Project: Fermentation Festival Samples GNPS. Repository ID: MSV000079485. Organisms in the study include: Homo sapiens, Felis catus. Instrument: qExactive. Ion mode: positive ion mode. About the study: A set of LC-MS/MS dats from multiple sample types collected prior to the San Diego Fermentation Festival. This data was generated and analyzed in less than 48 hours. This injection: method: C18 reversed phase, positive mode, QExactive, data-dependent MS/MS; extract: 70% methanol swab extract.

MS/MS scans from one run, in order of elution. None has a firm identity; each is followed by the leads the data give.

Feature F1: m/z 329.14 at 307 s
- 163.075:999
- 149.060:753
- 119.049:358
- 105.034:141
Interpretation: Unknown.

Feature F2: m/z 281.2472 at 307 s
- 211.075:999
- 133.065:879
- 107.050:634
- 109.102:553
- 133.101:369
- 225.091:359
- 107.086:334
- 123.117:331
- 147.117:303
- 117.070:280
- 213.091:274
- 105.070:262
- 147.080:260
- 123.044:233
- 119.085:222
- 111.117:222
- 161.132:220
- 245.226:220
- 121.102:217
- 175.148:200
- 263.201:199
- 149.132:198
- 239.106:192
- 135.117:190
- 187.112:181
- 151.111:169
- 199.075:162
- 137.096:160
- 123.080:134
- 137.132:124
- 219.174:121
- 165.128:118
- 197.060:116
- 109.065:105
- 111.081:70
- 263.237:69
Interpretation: Small ions: 165.128 C11H17O+, 149.132 C11H17+, 137.132 C10H17+, 137.096 C9H13O+, 135.117 C10H15+, 123.117 C9H15+, 123.080 C8H11O+, 111.117 C8H15+, 111.081 C7H11O+, 109.102 C8H13+, 109.065 C7H9O+, 107.086 C8H11+.

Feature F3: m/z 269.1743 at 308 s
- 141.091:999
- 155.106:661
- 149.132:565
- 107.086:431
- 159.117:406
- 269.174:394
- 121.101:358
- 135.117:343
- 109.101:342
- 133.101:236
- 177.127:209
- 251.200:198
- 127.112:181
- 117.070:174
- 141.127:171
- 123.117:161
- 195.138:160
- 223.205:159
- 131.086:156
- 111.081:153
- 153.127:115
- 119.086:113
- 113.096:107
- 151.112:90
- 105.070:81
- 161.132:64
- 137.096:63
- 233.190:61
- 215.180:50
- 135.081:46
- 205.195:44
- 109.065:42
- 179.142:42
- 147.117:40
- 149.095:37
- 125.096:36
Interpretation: Small ions: 161.132 C12H17+, 155.106 C9H15O2+, 153.127 C10H17O+, 151.112 C10H15O+, 149.132 C11H17+, 141.127 C9H17O+, 141.091 C8H13O2+, 137.096 C9H13O+, 135.117 C10H15+, 133.101 C10H13+, 127.112 C8H15O+, 123.117 C9H15+, 119.086 C9H11+, 113.096 C7H13O+, 111.081 C7H11O+, 109.101 C8H13+, 107.086 C8H11+, 105.070 C8H9+.

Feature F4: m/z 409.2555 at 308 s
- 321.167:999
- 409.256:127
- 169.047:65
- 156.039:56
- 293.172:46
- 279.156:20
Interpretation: No annotation.

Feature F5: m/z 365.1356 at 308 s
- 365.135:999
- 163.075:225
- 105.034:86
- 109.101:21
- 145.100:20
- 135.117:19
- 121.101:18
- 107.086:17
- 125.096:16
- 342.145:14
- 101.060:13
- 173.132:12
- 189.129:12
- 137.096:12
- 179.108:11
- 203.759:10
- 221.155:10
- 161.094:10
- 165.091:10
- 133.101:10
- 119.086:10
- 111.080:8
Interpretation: Small ions: 173.132 C13H17+, 137.096 C9H13O+, 135.117 C10H15+, 125.096 C8H13O+, 109.101 C8H13+, 107.086 C8H11+, 101.060 C5H9O2+.

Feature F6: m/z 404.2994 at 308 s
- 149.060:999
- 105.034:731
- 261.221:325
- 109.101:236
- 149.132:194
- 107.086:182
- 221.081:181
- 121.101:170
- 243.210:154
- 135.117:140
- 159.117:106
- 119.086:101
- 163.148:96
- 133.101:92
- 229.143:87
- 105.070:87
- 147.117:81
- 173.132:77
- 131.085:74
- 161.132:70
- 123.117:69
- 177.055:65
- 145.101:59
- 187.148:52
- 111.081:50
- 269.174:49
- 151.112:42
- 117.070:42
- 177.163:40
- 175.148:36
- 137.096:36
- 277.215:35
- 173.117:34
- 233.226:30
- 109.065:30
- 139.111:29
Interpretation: Small ions: 173.132 C13H17+, 163.148 C12H19+, 161.132 C12H17+, 159.117 C12H15+, 149.132 C11H17+, 147.117 C11H15+, 145.101 C11H13+, 135.117 C10H15+, 133.101 C10H13+, 131.085 C10H11+, 123.117 C9H15+, 119.086 C9H11+, 109.101 C8H13+, 107.086 C8H11+, 105.070 C8H9+.

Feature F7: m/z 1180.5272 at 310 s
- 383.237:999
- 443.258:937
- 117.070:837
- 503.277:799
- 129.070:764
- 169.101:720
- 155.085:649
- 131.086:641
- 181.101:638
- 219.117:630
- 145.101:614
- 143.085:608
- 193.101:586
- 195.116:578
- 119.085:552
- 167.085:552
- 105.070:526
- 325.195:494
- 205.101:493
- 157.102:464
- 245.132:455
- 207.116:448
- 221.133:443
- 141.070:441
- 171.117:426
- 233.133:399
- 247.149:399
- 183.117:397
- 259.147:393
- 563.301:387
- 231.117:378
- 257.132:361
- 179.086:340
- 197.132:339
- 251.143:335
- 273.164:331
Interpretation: Small ions: 171.117 C13H15+, 169.101 C13H13+, 157.102 C12H13+, 155.085 C12H11+, 145.101 C11H13+, 143.085 C11H11+, 141.070 C11H9+, 131.086 C10H11+, 129.070 C10H9+, 119.085 C9H11+, 117.070 C9H9+, 105.070 C8H9+.

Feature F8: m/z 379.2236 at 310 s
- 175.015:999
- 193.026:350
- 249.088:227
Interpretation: No annotation.
